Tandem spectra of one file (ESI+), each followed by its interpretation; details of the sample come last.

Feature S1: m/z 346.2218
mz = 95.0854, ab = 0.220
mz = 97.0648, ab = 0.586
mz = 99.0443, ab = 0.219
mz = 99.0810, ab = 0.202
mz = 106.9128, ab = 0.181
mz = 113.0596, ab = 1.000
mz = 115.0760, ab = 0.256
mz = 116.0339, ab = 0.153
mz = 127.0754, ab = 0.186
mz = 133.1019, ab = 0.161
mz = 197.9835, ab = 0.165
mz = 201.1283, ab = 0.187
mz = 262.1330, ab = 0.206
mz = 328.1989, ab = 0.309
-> Best ion formula, uncertain: C17H32NO6+. RT = 414 s.
Peaks: 95.0854 C7H11+ | 97.0648 C6H9O+ | 99.0443 C5H7O2+ | 99.0810 C6H11O+ | 113.0596 C6H9O2+ | 115.0760 C6H11O2+ | 116.0339 C4H6NO3+ | 127.0754 C7H11O2+ | 133.1019 C10H13+ | 201.1283 C14H17O+

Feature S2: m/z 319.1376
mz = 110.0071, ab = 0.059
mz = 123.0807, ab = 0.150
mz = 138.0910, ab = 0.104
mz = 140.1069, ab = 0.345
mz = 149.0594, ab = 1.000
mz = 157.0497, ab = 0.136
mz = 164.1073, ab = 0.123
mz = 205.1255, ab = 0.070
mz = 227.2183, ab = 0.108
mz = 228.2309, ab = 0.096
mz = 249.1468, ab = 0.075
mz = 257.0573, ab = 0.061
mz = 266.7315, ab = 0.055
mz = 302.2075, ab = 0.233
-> Likely Acetyltriethyl citrate, CCOC(=O)CC(CC(=O)OCC)(OC(C)=O)C(=O)OCC (C14H22O8, [M+H]+). This scan alone may not settle the call. RT = 423 s.
Candidates for C14H22O8 [M+H]+, with the chance of each: Acetyltriethyl citrate, CCOC(=O)CC(CC(=O)OCC)(OC(C)=O)C(=O)OCC (72%) | none of these (28%)
Peaks: 123.0807 C8H11O+ | 149.0594 C9H9O2+ | 157.0497 C7H9O4+

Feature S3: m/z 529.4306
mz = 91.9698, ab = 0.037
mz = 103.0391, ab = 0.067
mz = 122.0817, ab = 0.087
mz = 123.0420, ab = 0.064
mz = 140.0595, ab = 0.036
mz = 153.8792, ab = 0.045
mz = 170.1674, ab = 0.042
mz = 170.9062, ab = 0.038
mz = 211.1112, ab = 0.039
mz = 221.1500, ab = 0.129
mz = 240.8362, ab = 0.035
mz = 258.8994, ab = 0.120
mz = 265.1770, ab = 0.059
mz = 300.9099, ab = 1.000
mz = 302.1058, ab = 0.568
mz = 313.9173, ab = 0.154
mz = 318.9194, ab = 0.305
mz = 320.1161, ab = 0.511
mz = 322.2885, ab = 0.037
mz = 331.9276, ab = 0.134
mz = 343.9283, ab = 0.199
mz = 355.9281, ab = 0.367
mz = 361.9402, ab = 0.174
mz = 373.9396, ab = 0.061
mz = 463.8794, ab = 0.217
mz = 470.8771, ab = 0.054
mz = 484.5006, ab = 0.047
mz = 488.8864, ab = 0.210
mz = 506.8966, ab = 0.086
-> By mass alone: 122.0817 C4H12NO3+, 103.0391 C4H7O3+. RT = 417 s

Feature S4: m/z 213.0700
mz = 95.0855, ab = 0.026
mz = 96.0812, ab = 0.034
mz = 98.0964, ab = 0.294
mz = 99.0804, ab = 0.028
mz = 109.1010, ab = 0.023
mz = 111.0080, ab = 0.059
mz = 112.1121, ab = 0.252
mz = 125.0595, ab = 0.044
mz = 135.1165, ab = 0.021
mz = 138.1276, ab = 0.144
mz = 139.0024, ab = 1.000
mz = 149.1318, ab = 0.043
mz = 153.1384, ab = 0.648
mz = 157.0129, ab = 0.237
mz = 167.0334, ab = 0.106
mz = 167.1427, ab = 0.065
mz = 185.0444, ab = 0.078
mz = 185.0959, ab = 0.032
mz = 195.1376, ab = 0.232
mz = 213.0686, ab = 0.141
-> By mass alone: 98.0964 C6H12N+. RT = 422 s

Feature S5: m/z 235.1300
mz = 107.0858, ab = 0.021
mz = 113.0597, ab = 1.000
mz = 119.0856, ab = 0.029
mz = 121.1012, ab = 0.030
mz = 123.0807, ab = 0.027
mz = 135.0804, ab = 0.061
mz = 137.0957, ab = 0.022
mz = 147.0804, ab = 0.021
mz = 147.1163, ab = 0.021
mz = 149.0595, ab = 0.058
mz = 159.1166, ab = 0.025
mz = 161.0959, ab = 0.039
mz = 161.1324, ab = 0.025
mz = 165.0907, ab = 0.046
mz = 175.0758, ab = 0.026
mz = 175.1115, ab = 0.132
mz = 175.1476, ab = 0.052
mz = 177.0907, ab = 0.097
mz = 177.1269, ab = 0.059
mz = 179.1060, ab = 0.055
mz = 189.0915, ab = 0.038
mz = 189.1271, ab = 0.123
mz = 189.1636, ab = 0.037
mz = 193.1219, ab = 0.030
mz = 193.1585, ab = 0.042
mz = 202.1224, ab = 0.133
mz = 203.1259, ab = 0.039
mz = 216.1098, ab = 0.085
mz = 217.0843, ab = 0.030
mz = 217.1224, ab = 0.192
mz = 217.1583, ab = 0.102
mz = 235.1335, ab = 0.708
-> Best ion formula, uncertain: C14H19O3+. RT = 422 s.
Peaks: 113.0597 C6H9O2+ | 135.0804 C9H11O+ | 149.0595 C9H9O2+ (loss of C5H10O) | 165.0907 C10H13O2+ (loss of C4H6O) | 175.1115 C12H15O+ (loss of C2H4O2) | 177.0907 C11H13O2+ (loss of C3H6O) | 177.1269 C12H17O+ (loss of C2H2O2) | 179.1060 C11H15O2+ (loss of C3H4O) | 189.1271 C13H17O+ (loss of CH2O2) | 217.1224 C14H17O2+ (loss of H2O) | 235.1335 C14H19O3+ (precursor)

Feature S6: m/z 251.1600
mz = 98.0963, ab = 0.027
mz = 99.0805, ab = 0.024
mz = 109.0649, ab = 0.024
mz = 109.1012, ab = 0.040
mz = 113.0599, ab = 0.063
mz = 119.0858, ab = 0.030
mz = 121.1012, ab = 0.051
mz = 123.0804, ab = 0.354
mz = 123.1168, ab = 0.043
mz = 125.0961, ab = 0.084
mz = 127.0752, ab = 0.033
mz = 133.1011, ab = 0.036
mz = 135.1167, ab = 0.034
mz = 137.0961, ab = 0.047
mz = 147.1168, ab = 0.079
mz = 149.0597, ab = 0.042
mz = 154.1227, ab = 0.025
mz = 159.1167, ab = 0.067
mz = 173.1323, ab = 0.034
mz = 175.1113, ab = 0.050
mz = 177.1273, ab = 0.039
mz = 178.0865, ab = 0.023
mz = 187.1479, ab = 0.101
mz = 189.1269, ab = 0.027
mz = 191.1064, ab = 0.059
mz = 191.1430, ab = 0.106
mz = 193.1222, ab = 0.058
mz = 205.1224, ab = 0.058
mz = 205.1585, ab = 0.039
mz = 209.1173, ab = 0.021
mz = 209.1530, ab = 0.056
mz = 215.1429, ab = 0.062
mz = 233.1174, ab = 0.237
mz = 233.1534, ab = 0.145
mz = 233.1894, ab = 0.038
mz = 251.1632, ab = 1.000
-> By mass alone: 123.1168 C9H15+, 113.0599 C6H9O2+, 109.1012 C8H13+, 98.0963 C6H12N+. RT = 410 s

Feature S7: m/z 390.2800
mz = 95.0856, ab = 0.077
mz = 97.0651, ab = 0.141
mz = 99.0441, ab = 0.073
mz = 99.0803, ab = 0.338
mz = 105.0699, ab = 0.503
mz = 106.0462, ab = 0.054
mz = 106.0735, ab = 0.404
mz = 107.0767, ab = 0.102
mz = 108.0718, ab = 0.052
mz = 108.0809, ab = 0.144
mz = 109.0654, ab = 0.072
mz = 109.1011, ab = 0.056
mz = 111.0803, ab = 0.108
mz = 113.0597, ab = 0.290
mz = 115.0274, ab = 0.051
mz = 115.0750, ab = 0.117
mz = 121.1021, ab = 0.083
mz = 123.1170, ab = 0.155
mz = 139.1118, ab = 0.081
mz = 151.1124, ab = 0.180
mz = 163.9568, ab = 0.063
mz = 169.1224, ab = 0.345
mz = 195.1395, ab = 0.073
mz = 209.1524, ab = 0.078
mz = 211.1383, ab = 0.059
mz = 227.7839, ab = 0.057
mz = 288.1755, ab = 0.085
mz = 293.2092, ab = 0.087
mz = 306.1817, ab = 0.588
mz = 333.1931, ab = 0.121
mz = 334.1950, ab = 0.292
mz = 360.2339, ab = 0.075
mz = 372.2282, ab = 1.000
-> By mass alone: 151.1124 C10H15O+, 123.1170 C9H15+, 121.1021 C9H13+, 109.1011 C8H13+, 109.0654 C7H9O+, 108.0809 C7H10N+, 105.0699 C8H9+, 97.0651 C6H9O+, 95.0856 C7H11+. RT = 420 s

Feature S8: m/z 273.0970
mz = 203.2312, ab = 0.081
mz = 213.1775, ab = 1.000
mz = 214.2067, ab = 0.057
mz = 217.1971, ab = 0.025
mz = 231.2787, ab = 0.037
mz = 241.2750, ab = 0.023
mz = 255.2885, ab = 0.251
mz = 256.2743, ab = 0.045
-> Best ion formula, uncertain: C12H17O7+. Some main peaks are unassigned, so the spectrum may be mixed. RT = 415 s

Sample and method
Organism: Homo sapiens
MS platform: LTQ Orbitrap Velos
Preparation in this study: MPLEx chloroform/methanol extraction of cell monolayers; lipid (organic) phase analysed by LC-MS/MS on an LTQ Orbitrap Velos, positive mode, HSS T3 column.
Time: 12 h
Treatment: icMERS-CoV infection
Method: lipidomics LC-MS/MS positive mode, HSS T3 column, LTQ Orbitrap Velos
Material: primary human airway epithelial cells
Study: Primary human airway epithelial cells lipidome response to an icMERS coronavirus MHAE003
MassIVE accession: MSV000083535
